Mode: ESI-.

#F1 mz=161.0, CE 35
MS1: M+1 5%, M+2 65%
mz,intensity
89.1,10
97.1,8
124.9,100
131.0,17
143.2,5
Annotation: Ion formula probably C6H3Cl2O-. Possibly formed in the source. Elutes at 2107 s.

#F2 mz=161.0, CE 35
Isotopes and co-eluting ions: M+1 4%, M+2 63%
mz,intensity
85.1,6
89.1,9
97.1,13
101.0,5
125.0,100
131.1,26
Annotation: Ion formula probably C6H3Cl2O-. Possibly formed in the source. Elutes at 2115 s.

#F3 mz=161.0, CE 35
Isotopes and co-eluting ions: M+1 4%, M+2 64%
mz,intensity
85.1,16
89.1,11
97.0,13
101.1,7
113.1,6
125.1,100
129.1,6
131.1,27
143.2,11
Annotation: Ion formula probably C6H3Cl2O-. Possibly formed in the source. Elutes at 2121 s.

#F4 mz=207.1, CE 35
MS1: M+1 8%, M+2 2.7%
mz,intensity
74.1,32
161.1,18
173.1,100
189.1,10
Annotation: Ion formula probably C10H11N2OS-. Possibly formed in the source. Elutes at 2102 s.

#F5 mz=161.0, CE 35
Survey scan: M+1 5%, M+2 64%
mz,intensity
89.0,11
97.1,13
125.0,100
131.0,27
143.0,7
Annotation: Ion formula probably C6H3Cl2O-. Possibly formed in the source. Elutes at 2119 s.

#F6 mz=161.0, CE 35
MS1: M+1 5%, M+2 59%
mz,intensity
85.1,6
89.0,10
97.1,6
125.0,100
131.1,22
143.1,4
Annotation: Ion formula probably C6H3Cl2O-. Possibly formed in the source. Elutes at 2103 s.

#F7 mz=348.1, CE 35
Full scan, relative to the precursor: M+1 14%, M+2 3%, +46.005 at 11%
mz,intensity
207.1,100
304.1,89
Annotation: [M-H]- of C16H19N3O4S; a weak lead is Ampicillin, CC1(C)SC2C(NC(=O)C(N)c3ccccc3)C(=O)N2C1C(=O)O or something close to it. A better scan would help confirm this. Estimated probability 0.68. Elutes at 2111 s.
Structure candidates for C16H19N3O4S [M-H]-, most likely first: Ampicillin, CC1(C)SC2C(NC(=O)C(N)c3ccccc3)C(=O)N2C1C(=O)O, p=0.68; Penicillin T, CC1(C)SC2C(NC(=O)Cc3ccc(N)cc3)C(=O)N2C1C(=O)O, p=0.03; something else, p=0.29

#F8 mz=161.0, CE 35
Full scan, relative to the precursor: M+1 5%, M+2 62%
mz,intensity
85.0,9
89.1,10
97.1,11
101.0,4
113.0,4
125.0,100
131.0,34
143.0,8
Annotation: Ion formula probably C6H3Cl2O-. Possibly formed in the source. Elutes at 2110 s.

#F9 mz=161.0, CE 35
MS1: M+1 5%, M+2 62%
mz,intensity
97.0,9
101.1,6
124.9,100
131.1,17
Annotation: Ion formula probably C6H3Cl2O-. Possibly formed in the source. Elutes at 2112 s.

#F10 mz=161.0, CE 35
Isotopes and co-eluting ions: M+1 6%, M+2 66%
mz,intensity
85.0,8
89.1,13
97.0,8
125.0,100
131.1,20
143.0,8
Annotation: Ion formula probably C6H3Cl2O-. Possibly formed in the source. Elutes at 2108 s.

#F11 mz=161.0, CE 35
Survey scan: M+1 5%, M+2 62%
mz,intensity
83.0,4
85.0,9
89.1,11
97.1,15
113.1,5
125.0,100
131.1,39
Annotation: Ion formula probably C6H3Cl2O-. Possibly formed in the source. Elutes at 2114 s.

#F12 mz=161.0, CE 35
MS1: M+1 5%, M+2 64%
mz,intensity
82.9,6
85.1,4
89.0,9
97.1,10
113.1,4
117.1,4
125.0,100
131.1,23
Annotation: Ion formula probably C6H3Cl2O-. Possibly formed in the source. Elutes at 2105 s.

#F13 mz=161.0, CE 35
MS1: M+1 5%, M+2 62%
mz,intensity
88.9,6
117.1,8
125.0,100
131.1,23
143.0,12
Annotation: Composition C6H3Cl2O-; not identified further. Possibly formed in the source. Elutes at 2124 s.

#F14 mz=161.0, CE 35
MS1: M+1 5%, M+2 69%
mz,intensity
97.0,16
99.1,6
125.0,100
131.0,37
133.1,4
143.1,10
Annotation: Ion formula probably C6H3Cl2O-. Possibly formed in the source. Elutes at 2117 s.

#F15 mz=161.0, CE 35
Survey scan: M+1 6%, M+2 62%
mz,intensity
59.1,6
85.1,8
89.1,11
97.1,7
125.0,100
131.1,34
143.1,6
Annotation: Ion formula probably C6H3Cl2O-. Possibly formed in the source. Elutes at 2122 s.

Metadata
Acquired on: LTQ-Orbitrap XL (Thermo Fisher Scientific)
Sample metadata: blank injection
Dataset: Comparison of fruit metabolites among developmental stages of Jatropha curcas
